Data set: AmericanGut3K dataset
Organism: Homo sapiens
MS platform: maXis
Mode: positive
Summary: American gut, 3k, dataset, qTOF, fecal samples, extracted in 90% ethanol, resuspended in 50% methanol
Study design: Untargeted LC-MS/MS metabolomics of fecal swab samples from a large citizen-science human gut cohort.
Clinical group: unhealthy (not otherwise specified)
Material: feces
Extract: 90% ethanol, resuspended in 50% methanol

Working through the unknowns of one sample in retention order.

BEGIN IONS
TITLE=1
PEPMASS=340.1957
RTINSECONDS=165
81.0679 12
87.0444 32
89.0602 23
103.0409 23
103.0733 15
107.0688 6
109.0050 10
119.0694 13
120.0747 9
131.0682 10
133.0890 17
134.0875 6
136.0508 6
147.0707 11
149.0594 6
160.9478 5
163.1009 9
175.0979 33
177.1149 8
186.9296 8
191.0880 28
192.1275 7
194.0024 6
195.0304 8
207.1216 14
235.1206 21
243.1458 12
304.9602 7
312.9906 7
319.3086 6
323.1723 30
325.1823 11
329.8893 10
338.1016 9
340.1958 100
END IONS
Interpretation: Ion formula probably C14H30NO8+. This scan alone may not settle the call.

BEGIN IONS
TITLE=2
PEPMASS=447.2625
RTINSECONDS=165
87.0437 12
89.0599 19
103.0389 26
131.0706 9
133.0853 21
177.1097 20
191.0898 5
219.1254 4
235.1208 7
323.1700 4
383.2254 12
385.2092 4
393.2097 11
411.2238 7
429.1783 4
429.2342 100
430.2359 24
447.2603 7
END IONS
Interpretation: Low-mass fragments fit 131.0706 C6H11O3+, 103.0389 C4H7O3+, 89.0599 C4H9O2+, 87.0437 C4H7O2+. Commonly read as 89.0599 (polyethylene glycol unit), though other structures fit. Formula: undetermined. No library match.

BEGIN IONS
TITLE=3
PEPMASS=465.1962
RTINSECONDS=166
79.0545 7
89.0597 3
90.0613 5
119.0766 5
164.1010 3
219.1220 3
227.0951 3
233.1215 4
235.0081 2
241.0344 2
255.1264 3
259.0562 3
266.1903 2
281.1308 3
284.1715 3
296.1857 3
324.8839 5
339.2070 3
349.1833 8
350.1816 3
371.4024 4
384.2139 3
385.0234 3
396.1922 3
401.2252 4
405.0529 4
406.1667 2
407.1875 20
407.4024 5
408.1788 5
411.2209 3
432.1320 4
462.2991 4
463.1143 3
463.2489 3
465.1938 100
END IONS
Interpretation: Low-mass fragments fit 89.0597 C4H9O2+, 79.0545 C6H7+. Formula: undetermined. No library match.

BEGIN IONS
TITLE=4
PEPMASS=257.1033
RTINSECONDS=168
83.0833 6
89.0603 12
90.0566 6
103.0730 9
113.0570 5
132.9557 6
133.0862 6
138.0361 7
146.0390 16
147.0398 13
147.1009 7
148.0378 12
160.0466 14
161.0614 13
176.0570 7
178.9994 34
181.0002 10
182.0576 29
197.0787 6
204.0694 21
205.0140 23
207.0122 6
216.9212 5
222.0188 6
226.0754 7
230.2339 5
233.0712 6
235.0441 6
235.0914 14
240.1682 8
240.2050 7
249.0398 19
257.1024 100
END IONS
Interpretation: Low-mass fragments fit 133.0862 C6H13O3+, 89.0603 C4H9O2+. Commonly read as 133.0862 (polyethylene glycol unit), 89.0603 (polyethylene glycol unit), though other structures fit. Formula: undetermined. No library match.

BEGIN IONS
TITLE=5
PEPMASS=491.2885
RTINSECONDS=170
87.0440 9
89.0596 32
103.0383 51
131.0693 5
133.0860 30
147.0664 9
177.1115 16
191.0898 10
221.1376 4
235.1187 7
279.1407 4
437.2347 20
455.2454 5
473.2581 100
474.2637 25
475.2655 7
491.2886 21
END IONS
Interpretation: Ion formula probably C28H44O5P+. The call may need more than this one scan.

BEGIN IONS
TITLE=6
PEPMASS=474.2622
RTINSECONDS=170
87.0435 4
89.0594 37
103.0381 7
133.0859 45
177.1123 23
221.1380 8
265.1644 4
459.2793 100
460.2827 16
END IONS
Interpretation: Low-mass fragments fit 133.0859 C6H13O3+, 103.0381 C4H7O3+, 89.0594 C4H9O2+. Commonly read as 133.0859 (polyethylene glycol unit), 89.0594 (polyethylene glycol unit), though other structures fit. Formula: undetermined. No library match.

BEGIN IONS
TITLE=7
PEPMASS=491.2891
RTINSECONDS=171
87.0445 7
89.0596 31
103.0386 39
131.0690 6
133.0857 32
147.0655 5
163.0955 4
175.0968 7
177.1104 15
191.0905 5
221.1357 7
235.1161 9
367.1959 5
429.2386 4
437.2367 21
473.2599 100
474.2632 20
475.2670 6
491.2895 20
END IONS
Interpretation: Ion formula probably C28H44O5P+. The call may need more than this one scan.

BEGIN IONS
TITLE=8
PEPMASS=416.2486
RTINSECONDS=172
82.9457 4
87.0466 11
89.0582 23
107.0712 4
119.0924 5
133.0840 47
134.0891 6
161.0774 9
177.1121 53
205.1098 10 C12H15NO2+•
221.1356 19
249.1455 5
275.1543 5
323.9449 4
327.2018 9 C14H31O8+ (loss of C3H7NO2)
328.2083 5
360.0540 4
371.1700 4
371.2277 74 C16H35O9+ (loss of CH3NO)
372.2315 15
381.2157 8
382.9745 5
399.2212 100 C17H35O10+ (loss of NH3)
400.2286 19
416.2471 86 C17H38NO10+ precursor
END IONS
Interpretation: Ion formula probably C17H38NO10+. Another ion of the same compound would help confirm this.
